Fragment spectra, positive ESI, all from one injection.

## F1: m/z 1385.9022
# ++ [5–25 %]
97.0653 [C6H9O+]	99.0810 [C6H11O+]	107.0859 [C8H11+]	119.0857 [C9H11+]	123.0807	133.1018	135.1166	145.1014	147.1170	155.1070	159.1174	161.1326	175.1489	191.1433	389.1892	433.2234 [C24H33O7+]	477.3192	497.3387	627.4263	691.4378	692.4428	718.4581
# +++ [25–60 %]
223.1693	263.2010	496.3326	717.4536
# ++++ [> 60 %]
495.3274	1385.9027 [precursor]
ID: Ion C76H130NaO20+, likely [M+Na]+ of C76H130O20; structure open. Another ion of the same compound would help confirm this. Retention time: 19.4 min.

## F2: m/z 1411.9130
# + [≤ 5 %]
167.0680	212.0975	245.1153	281.1715	390.1977	434.2233	477.3195	498.3417	699.4462	700.4509	701.4539	718.5761	940.5927	1128.6792	1190.7893	1191.8022
# ++ [5–25 %]
211.0949 [C9H16NaO4+]	389.1915 [C29H25O+]	433.2212 [C22H34NaO7+]	497.3340	656.4597	720.4692	1129.6921
# +++ [25–60 %]
717.4528	719.4598
# ++++ [> 60 %]
495.3280	496.3317 [C33H45NaO2+•]	718.4573
ID: Ion C78H132NaO20+, likely [M+Na]+ of C78H132O20; structure open. Retention time: 19.5 min.
Chance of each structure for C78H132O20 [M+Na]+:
- Swinholide A, COC1CC(C)OC(CCC(C)C(O)C(C)C2OC(=O)C=CC(C)=CCC(O)CC3C=CCC(CC(OC)C(C)C(O)CC(O)C(C)C(C(C)C(O)C(C)CCC4CC(OC)CC(C)O4)OC(=O)C=CC(C)=CCC(O)CC4C=CCC(CC(OC)C(C)C(O)CC(O)C2C)O4)O3)C1 0.23
- something else 0.77

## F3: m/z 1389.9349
# ++ [5–25 %]
129.0908 [C7H13O2+]	143.0852 [C11H11+]	161.1326	163.1111	171.1161	173.1322	191.1431
# +++ [25–60 %]
97.0648 [C6H9O+]	105.0700 [C8H9+]	107.0860 [C8H11+]	109.1013 [C8H13+]	119.0856 [C9H11+]	121.1012	125.0962	131.0854	133.1009	135.1168	145.1010	147.1165	149.1321	155.1063	159.1166	175.1474	183.1377	224.1716	263.1993
# ++++ [> 60 %]
123.0806	223.1689
ID: Tentative composition C78H133O20+. Retention time: 19.5 min.

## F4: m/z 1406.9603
# ++ [5–25 %]
99.0807 [C6H11O+]	129.0909 [C7H13O2+]	149.1322	163.1115	175.1479	187.1478	191.1429	245.1895	577.3892
# +++ [25–60 %]
97.0651 [C6H9O+]	105.0701 [C8H9+]	107.0857 [C8H11+]	109.1013 [C8H13+]	119.0854 [C9H11+]	121.1011	125.0959	133.1010	135.1167	145.1008	147.1166	155.1062	159.1164	161.1321	173.1323	183.1375
# ++++ [> 60 %]
123.0804	223.1686	263.2000
ID: Tentative composition C78H136NO20+. This scan alone may not settle the call. Retention time: 19.5 min.

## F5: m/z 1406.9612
# ++ [5–25 %]
109.1013 [C8H13+]	119.0856 [C9H11+]	133.1012	149.1323	161.1321	163.1113	175.1480	191.1424	224.1720	373.2744 [C24H37O3+]	577.3895	595.3982	627.4238
# +++ [25–60 %]
97.0651 [C6H9O+]	105.0702 [C8H9+]	107.0857 [C8H11+]	121.1013	123.0804	125.0959	135.1166	145.1008	147.1165	155.1062	159.1166	183.1376	267.2308
# ++++ [> 60 %]
223.1689	263.2001
ID: Tentative composition C78H136NO20+. This scan alone may not settle the call. Retention time: 19.5 min.

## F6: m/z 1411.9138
# + [≤ 5 %]
167.0680	245.1154 [C13H18NaO3+]	281.1724 [C14H26NaO4+]	335.2180	434.2197	477.3205 [C26H46NaO6+]	478.3249	485.2854	503.2996 [C27H44NaO7+]	655.4536	699.4479	700.4510	939.5842	1127.6804 [C59H99O20+]	1129.6925
# ++ [5–25 %]
211.0937	389.1924 [C29H25O+]	433.2164	497.3369	719.4650	940.5878	1128.6851	1190.7938
# +++ [25–60 %]
496.3313 [C33H45NaO2+•]	717.4532	718.4567
# ++++ [> 60 %]
495.3281	1411.9236 [precursor]
ID: Tentative composition C78H132NaO20+. Retention time: 19.5 min.

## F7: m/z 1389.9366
# ++ [5–25 %]
99.0807 [C6H11O+]	131.0857	149.1322	163.1119	171.1161	173.1320	187.1485	227.1790	267.2318
# +++ [25–60 %]
97.0651 [C6H9O+]	105.0702 [C8H9+]	107.0858 [C8H11+]	109.1012 [C8H13+]	119.0855 [C9H11+]	121.1012	125.0961	133.1009	135.1166	145.1009	147.1166	155.1064	159.1168	161.1320	183.1377	191.1422
# ++++ [> 60 %]
123.0804	223.1687	263.1997
ID: Tentative composition C78H133O20+. Retention time: 19.5 min.

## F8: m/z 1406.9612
# ++ [5–25 %]
99.0807 [C6H11O+]	131.0856	147.1168	161.1319	165.1273 [C11H17O+]	173.1320	191.1423	224.1717	264.2031	267.2314	577.3889
# +++ [25–60 %]
97.0652 [C6H9O+]	105.0701 [C8H9+]	107.0857 [C8H11+]	109.1012 [C8H13+]	119.0856 [C9H11+]	121.1012	125.0960	133.1009	135.1168	145.1009	149.1322	155.1063	159.1165	183.1377
# ++++ [> 60 %]
123.0804	223.1689	263.2001
ID: Tentative composition C78H136NO20+. This scan alone may not settle the call. Retention time: 19.5 min.

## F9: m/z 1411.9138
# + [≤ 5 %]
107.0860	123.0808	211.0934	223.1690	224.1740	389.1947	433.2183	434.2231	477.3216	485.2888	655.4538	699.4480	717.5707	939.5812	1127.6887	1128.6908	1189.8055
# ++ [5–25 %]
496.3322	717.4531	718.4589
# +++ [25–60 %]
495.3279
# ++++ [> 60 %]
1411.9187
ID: Tentative composition C78H132NaO20+. Retention time: 19.5 min.

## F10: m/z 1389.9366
# ++ [5–25 %]
99.0808 [C6H11O+]	109.1015 [C8H13+]	119.0855 [C9H11+]	125.0959	131.0852	149.1324	151.1112	161.1320	175.1476	181.1219	187.1476	224.1718	245.1894	267.2307
# +++ [25–60 %]
97.0653 [C6H9O+]	105.0702 [C8H9+]	107.0856 [C8H11+]	121.1010	123.0804	133.1006	135.1170	145.1009	147.1169	155.1066	159.1166	183.1377
# ++++ [> 60 %]
223.1689	263.1999
ID: Tentative composition C78H133O20+. Retention time: 19.5 min.

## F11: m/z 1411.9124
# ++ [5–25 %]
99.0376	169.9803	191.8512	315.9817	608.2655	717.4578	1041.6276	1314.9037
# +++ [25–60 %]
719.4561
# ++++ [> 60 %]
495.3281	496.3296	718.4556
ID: Tentative composition C78H132NaO20+. Another ion of the same compound would help confirm this. Retention time: 19.5 min.

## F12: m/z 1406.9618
# ++ [5–25 %]
99.0807 [C6H11O+]	109.1014 [C8H13+]	125.0961	129.0910 [C7H13O2+]	131.0852	155.1060	161.1322	173.1319	175.1472	191.1426	205.1581	577.3903	627.4245
# +++ [25–60 %]
97.0651 [C6H9O+]	105.0701 [C8H9+]	107.0858 [C8H11+]	119.0855 [C9H11+]	121.1013	123.0805	133.1008	135.1167	145.1010	147.1165	149.1321	159.1163	183.1376
# ++++ [> 60 %]
223.1687	263.1999
ID: Tentative composition C78H136NO20+. This scan alone may not settle the call. Retention time: 19.5 min.

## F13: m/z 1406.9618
# ++ [5–25 %]
99.0806 [C6H11O+]	105.0700 [C8H9+]	109.1014 [C8H13+]	119.0856 [C9H11+]	121.1012	125.0960	129.0910 [C7H13O2+]	131.0854	133.1011	135.1165	147.1166	149.1322	155.1061	159.1166	161.1324	173.1322	175.1478	191.1427	267.2315	577.3878	627.4241
# +++ [25–60 %]
97.0651 [C6H9O+]	107.0857 [C8H11+]	123.0804	145.1008	183.1376	263.2002
# ++++ [> 60 %]
223.1687
ID: Tentative composition C78H136NO20+. This scan alone may not settle the call. Retention time: 19.5 min.

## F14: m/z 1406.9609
# ++ [5–25 %]
99.0806 [C6H11O+]	109.1014 [C8H13+]	121.1011	125.0960	129.0909 [C7H13O2+]	133.1007	143.0847	149.1325	161.1321	163.1120	173.1317	187.1481	191.1431	224.1717	264.2048
# +++ [25–60 %]
97.0651 [C6H9O+]	105.0702 [C8H9+]	107.0857 [C8H11+]	119.0856 [C9H11+]	123.0804	135.1165	145.1008	147.1166	155.1064	159.1165	183.1375	263.2000
# ++++ [> 60 %]
223.1687
ID: Tentative composition C78H136NO20+. This scan alone may not settle the call. Retention time: 19.6 min.

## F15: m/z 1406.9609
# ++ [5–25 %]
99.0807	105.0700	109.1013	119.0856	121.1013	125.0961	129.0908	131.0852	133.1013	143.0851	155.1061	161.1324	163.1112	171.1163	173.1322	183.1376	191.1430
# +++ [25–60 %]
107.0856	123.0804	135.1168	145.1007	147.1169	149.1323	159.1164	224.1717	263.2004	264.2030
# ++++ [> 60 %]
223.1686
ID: Tentative composition C78H136NO20+. Retention time: 19.6 min.

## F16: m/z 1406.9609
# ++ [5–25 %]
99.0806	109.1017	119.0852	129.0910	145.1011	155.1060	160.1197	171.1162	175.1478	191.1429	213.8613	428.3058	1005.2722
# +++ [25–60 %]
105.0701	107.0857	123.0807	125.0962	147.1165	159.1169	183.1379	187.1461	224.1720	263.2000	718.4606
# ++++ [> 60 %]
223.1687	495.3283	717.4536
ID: Ion C78H136NO20+, likely [M+NH4]+ of C78H132O20; structure open. Retention time: 19.6 min.

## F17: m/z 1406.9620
# ++ [5–25 %]
119.0857 [C9H11+]	121.1010	129.0907 [C7H13O2+]	143.0856 [C11H11+]	173.1322	175.1477	187.1115	205.1582	267.2306	577.3867
# +++ [25–60 %]
97.0651 [C6H9O+]	105.0701 [C8H9+]	107.0858 [C8H11+]	109.1013 [C8H13+]	123.0805	125.0961	133.1011	135.1165	145.1010	147.1163	149.1323	155.1060	159.1165	161.1321	183.1376	191.1431
# ++++ [> 60 %]
223.1687	263.1999
ID: Tentative composition C78H136NO20+. Retention time: 19.6 min.

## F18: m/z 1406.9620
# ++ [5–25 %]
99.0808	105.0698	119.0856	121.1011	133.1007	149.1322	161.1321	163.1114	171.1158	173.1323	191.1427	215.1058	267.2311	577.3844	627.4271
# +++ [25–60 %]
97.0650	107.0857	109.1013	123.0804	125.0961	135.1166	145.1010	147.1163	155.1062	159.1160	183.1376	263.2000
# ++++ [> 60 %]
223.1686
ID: Tentative composition C78H136NO20+. This scan alone may not settle the call. Retention time: 19.6 min.

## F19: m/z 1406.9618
# ++ [5–25 %]
99.0807 [C6H11O+]	143.0854 [C11H11+]	149.1322	151.1114 [C10H15O+]	175.1476	191.1423	264.2030	267.2315
# +++ [25–60 %]
97.0650 [C6H9O+]	105.0700 [C8H9+]	107.0858 [C8H11+]	109.1015 [C8H13+]	119.0854 [C9H11+]	121.1010	125.0961	133.1007	135.1163	145.1014	147.1168	155.1061	159.1166	161.1319	163.1106	173.1312	183.1380	263.2001
# ++++ [> 60 %]
123.0804	223.1688
ID: Tentative composition C78H136NO20+. Retention time: 19.6 min.

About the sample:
Organism or sample type: Theonella swinhoei
Instrument: Q Exactive
Preparation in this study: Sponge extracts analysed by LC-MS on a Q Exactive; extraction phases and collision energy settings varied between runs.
Method: stepped collision energy
Project: Theonella swinhoei (white chemotype)
